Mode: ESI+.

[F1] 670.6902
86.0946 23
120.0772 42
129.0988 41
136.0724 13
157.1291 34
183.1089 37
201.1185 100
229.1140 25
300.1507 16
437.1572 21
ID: Fragments with one fitting formula: 86.0946 C5H12N+. Often a marker: 86.0946 (leucine or isoleucine immonium); isomers are possible. tR 3.7 min.

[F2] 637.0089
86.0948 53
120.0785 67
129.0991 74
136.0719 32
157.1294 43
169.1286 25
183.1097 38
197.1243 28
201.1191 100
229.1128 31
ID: Fragments with one fitting formula: 86.0948 C5H12N+. Often a marker: 86.0948 (leucine or isoleucine immonium); isomers are possible. tR 3.8 min.

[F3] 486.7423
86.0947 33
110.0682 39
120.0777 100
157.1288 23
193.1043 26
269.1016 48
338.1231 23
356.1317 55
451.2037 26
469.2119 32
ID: Fragments with one fitting formula: 86.0947 C5H12N+. Often a marker: 86.0947 (leucine or isoleucine immonium); isomers are possible. tR 3.9 min.

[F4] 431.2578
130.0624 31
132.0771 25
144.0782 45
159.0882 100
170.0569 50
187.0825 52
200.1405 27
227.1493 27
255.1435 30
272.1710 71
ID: Best ion formula, uncertain: C23H35N4O4+. The call may need more than this one scan. Confidence 0.61. tR 3.9 min.
Chance of each structure for C23H34N4O4 [M+H]+: CC(C)CC(N)C(=O)NC(CC(C)C)C(=O)NC(Cc1c[nH]c2ccccc12)C(=O)O 0.09; CCC(C)C(N)C(=O)NC(CC(C)C)C(=O)NC(Cc1c[nH]c2ccccc12)C(=O)O 0.06; CCC(C)C(NC(=O)C(N)CC(C)C)C(=O)NC(Cc1c[nH]c2ccccc12)C(=O)O 0.06; CCC(C)C(N)C(=O)NC(C(=O)NC(Cc1c[nH]c2ccccc12)C(=O)O)C(C)CC 0.04; something else 0.75

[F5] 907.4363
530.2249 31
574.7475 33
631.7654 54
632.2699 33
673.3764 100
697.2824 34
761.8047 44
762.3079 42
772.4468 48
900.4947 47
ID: No confident match or formula. tR 4.3 min.

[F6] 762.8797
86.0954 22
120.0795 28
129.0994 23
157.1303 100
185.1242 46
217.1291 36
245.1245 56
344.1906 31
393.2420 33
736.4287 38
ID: Fragments with one fitting formula: 86.0954 C5H12N+. Often a marker: 86.0954 (leucine or isoleucine immonium); isomers are possible. tR 4.3 min.

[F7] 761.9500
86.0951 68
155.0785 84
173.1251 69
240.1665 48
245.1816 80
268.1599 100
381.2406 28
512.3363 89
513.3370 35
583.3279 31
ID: Fragments with one fitting formula: 86.0951 C5H12N+. Often a marker: 86.0951 (leucine or isoleucine immonium); isomers are possible. tR 4.4 min.

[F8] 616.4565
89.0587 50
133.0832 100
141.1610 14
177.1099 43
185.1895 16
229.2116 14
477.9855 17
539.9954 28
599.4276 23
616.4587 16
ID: Neutral losses: NH3 to 599.4276. Fragments with one fitting formula: 141.1610 C10H21+, 89.0587 C4H9O2+. Often a marker: 89.0587 (polyethylene glycol unit); isomers are possible. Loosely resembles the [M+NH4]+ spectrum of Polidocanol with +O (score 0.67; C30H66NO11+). tR 6.6 min.

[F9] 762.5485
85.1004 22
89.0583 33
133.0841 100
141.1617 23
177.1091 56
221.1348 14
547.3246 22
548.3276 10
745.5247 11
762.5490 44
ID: Neutral losses: NH3 to 745.5247. Assigned ions: 177.1091 C8H17O4+, 133.0841 C6H13O3+, 89.0583 C4H9O2+. Best ion formula, uncertain: C37H80NO14+. Confidence 0.62. tR 6.9 min.
Chance of each structure for C37H76O14 [M+NH4]+: CCCCCCCCCCCOCCOCCOCCOCCOCCOCCOCCOCCOCCOCCOCCOCCOCCO 0.49; something else 0.51

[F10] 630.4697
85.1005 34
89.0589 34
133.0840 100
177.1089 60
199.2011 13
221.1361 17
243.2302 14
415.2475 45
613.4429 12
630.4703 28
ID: Neutral losses: NH3 to 613.4429. Fragments: 177.1089 C8H17O4+, 133.0840 C6H13O3+. Likely formula C31H64O11 ([M+NH4]+, ion C31H68NO11+). Confidence 0.81. tR 6.9 min.
Chance of each structure for C31H64O11 [M+NH4]+: CCCCCCCCCCOCC(C)OCCOCCOCCOCCOCCOCCOCCOCCOCCO (in silico) 0.11; something else 0.89

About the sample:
Sample origin: Solanum tuberosum
Acquired on: maXis
Preparation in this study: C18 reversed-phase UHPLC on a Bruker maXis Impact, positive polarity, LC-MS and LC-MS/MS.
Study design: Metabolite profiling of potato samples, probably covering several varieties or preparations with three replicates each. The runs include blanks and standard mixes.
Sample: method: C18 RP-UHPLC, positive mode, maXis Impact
Data set: Food potato 2018
Tags: Food, potato
Accession: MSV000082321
